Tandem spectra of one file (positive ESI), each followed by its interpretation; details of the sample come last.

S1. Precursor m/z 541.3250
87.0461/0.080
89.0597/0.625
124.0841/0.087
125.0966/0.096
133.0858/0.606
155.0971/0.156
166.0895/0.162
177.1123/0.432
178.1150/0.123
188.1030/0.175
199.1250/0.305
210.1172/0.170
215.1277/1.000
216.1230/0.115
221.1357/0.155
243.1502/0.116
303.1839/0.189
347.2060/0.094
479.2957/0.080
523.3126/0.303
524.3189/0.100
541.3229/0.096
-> Ion formula probably C25H49O12+. A better scan would help confirm this. RT = 3.9 min.
Fragment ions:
- m/z 541.3229 precursor
- m/z 523.3126 C25H47O11+ (loss of H2O)
- m/z 347.2060 C17H31O7+
- m/z 215.1277 C11H19O4+
- m/z 177.1123 C8H17O4+
- m/z 133.0858 C6H13O3+
- m/z 125.0966 C8H13O+
- m/z 89.0597 C4H9O2+
Possible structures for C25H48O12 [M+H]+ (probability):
- O=C(O)CCCCCCCC(=O)OCCOCCOCCOCCOCCOCCOCCOCCO (in silico): 12%
- something else: 88%

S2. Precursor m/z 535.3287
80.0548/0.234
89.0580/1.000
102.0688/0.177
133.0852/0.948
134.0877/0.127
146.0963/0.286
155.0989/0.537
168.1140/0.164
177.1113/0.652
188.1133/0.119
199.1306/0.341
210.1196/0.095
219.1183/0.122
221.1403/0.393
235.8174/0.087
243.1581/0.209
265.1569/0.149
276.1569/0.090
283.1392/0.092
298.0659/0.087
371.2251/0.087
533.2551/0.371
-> Low-mass fragments fit 146.0963 C10H12N+. RT = 3.9 min

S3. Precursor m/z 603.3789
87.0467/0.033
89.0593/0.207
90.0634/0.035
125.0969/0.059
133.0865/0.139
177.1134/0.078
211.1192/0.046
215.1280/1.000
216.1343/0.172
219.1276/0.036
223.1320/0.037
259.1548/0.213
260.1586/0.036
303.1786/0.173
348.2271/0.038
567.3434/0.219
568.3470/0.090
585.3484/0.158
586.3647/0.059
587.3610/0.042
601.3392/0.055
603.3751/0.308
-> Low-mass fragments fit 133.0865 C6H13O3+, 89.0593 C4H9O2+. Possible markers: 89.0593 (polyethylene glycol unit). RT = 3.9 min

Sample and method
Sample origin: Homo sapiens
Acquired on: maXis
Study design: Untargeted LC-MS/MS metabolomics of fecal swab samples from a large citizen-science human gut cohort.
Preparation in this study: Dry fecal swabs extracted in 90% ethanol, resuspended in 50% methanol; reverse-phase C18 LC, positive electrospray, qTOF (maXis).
Sample: material: feces; clinical group: unhealthy (not otherwise specified); extract: 90% ethanol, resuspended in 50% methanol
Data set: AmericanGut3K dataset
MassIVE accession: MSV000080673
